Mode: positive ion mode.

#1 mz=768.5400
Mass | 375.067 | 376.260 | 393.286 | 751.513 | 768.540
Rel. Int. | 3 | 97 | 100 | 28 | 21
assignment | - | C21H34N3O3+ | C21H37N4O3+ | C42H67N6O6+ (loss of NH3) | precursor
Result: Tentatively CC(C)(C)C(=O)Nc1cc(NC(=O)C(C)(C)C)cc(NC(=O)C(C)(C)C)c1 (C21H33N3O3, [2M+NH4]+). Class: Benzene and substituted derivatives. This ion alone may not settle the call. Confidence 0.64. Observed at 32 s.

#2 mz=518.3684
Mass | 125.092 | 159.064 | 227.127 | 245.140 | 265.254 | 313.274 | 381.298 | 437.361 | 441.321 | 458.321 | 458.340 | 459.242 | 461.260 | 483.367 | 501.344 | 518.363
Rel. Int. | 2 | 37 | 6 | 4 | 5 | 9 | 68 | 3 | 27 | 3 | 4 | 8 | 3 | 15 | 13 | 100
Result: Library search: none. Ranked ion formulas (unconfirmed): C27H52NO8+ (score 0.79, explains 69%). Top candidate: [M+NH4]+ of C27H48O8. Assuming C27H52NO8+: assigned ions: 501.344 C27H49O8+, 441.321 C25H45O6+, 381.298 C23H41O4+, 313.274 C19H37O3+, 265.254 C18H33O+, 245.140 C12H21O5+, 227.127 C12H19O4+, 159.064 C7H11O4+. Neutral losses: NH3 to 501.344. Observed at 144 s.

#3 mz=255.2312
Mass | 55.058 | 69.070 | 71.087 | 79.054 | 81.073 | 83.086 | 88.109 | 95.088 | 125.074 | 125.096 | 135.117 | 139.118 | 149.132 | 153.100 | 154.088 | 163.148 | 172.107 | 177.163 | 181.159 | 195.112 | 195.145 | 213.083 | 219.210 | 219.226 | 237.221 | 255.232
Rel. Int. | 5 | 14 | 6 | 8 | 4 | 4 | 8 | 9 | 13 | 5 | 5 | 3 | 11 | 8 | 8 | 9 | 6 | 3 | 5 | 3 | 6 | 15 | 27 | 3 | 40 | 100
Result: Likely formula C16H30O2 ([M+H]+, ion C16H31O2+). Observed at 142 s.

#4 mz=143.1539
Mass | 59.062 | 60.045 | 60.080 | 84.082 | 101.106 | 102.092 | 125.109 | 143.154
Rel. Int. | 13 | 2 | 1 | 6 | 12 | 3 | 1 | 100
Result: Likely formula C8H18N2 ([M+H]+, ion C8H19N2+). Observed at 78 s.

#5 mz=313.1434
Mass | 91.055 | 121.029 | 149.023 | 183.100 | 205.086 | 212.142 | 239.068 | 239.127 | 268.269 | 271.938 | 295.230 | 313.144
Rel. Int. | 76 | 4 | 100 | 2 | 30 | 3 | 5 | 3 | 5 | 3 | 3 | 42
assignment | C7H7+ | - | C8H5O3+ | - | C12H13O3+ | - | - | - | - | - | - | precursor
Result: Likely Benzyl butyl phthalate, CCCCOC(=O)c1ccccc1C(=O)OCc1ccccc1 or a close isomer (C19H20O4, [M+H]+). Class: Benzene and substituted derivatives. Confidence 0.81. Observed at 81 s.
Chance of each structure for C19H20O4 [M+H]+: Benzyl butyl phthalate, CCCCOC(=O)c1ccccc1C(=O)OCc1ccccc1, p=45%; none of these, p=55%

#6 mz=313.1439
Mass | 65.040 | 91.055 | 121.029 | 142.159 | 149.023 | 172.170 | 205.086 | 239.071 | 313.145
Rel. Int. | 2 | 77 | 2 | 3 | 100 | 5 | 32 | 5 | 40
assignment | - | C7H7+ | - | - | C8H5O3+ | - | C12H13O3+ | C15H11O3+ (loss of C4H10O) | precursor
Result: Likely Benzyl butyl phthalate, CCCCOC(=O)c1ccccc1C(=O)OCc1ccccc1 or a close isomer (C19H20O4, [M+H]+). Class: Benzene and substituted derivatives. Confidence 0.81. Observed at 67 s.
Chance of each structure for C19H20O4 [M+H]+: Benzyl butyl phthalate, CCCCOC(=O)c1ccccc1C(=O)OCc1ccccc1, p=45%; none of these, p=55%

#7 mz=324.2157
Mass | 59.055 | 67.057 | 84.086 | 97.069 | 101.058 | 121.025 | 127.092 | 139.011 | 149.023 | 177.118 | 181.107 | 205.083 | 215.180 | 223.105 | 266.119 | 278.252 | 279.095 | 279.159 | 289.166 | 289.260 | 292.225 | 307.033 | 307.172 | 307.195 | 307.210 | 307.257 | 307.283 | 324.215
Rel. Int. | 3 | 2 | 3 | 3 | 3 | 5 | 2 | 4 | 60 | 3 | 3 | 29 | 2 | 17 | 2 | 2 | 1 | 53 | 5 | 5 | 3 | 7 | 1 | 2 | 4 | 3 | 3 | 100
assignment | - | - | - | - | - | - | - | - | C8H5O3+ | - | - | - | - | - | - | - | - | C16H23O4+ (loss of C2H7N) | - | - | - | - | - | - | - | - | - | precursor
Result: Ion formula probably C18H30NO4+. A better scan would help confirm this. Confidence 0.88. Observed at 109 s.

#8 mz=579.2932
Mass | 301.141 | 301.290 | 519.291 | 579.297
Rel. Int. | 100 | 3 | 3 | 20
assignment | C16H22NaO4+ | - | - | precursor
Result: Ion formula probably C32H44NaO8+. Confidence 0.72. Observed at 144 s.

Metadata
Organism: Mus musculus
Study design: Macrophages from wild type and RAGE knockout mice were left untreated or exposed to BSA control, palmitate plus oleate, or conditioned media from adipocytes treated with BSA or palmitate plus oleate. The study examines how fatty acids and genotype affect macrophage lipid levels, with 4 replicates per group.
Material: macrophages
Treatment: palmitate + oleate
Method: QTOF positive mode
Genotype: RAGE knockout
Data set: Metabolomics Workbench ST000684 - GNPS - Effect of fatty acids on macrophage (wild type versus knockout) lipid levels
Keywords: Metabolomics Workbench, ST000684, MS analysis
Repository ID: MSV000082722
